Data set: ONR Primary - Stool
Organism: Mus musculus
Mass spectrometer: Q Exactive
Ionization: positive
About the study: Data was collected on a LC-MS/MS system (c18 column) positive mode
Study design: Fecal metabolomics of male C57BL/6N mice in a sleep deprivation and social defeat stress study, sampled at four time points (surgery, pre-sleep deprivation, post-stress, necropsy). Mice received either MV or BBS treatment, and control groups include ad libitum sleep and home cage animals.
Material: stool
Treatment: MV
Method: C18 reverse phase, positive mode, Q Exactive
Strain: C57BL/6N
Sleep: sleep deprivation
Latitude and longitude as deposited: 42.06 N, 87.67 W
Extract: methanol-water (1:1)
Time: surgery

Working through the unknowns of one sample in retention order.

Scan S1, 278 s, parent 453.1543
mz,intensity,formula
271.0964,100,C16H15O4+ (C9H10O4 lost)
241.0859,54,C15H13O3+
151.0394,42,C8H7O3+
391.1547,42,C24H23O5+ (CH2O3 lost)
407.1494,41,C24H23O6+ (CH2O2 lost)
187.1487,41,C14H19+
159.1172,39,C12H15+
361.1423,38,C23H21O4+ (C2H4O4 lost)
145.1016,38,C11H13+
389.1363,37,
417.1333,35,C25H21O6+ (2 H2O lost)
173.1328,35,C13H17+
95.0855,34,C7H11+
81.0700,33,C6H9+
-> Tentative composition C25H25O8+.

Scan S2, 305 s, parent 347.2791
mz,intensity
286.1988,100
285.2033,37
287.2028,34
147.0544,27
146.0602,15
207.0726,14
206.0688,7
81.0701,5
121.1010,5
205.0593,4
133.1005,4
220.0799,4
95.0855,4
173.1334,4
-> Tentative composition C19H39O5+. Another ion of the same compound would help confirm this. Much of the strong signal is not assigned to this ion.

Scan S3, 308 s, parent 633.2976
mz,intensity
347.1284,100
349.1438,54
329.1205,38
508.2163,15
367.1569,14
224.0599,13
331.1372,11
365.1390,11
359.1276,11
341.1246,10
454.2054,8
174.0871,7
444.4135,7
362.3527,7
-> By mass alone: 174.0871 C6H12N3O3+. No confident formula. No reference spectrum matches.

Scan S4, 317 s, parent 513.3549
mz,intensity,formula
513.3547,100,C30H50NaO5+ (precursor)
471.3076,16,C27H44NaO5+ (C3H6 lost)
429.2605,6,C24H38NaO5+ (C6H12 lost)
495.3088,6,
183.1188,4,
259.9701,4,
119.8867,4,
-> Tentative composition C30H50NaO5+.

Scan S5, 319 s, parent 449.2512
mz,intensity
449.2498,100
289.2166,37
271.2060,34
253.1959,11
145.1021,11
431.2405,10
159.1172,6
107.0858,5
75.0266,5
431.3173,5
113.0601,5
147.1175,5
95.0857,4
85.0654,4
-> Precursor loses H2O to 431.2405. By mass alone: 159.1172 C12H15+, 147.1175 C11H15+, 113.0601 C6H9O2+, 107.0858 C8H11+, 95.0857 C7H11+, 85.0654 C5H9O+. No confident formula. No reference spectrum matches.

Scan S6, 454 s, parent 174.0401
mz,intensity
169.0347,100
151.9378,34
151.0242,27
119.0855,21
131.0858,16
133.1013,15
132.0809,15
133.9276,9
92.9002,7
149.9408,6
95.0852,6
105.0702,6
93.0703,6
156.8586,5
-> No confident formula. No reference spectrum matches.

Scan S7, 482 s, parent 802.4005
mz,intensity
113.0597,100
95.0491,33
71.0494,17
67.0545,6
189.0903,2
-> By mass alone: 113.0597 C6H9O2+, 95.0491 C6H7O+, 71.0494 C4H7O+, 67.0545 C5H7+. No confident formula. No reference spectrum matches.

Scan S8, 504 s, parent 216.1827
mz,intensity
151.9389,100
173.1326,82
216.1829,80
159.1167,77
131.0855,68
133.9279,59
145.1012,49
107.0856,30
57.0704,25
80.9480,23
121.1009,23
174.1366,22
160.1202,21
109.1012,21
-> No confident formula. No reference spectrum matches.
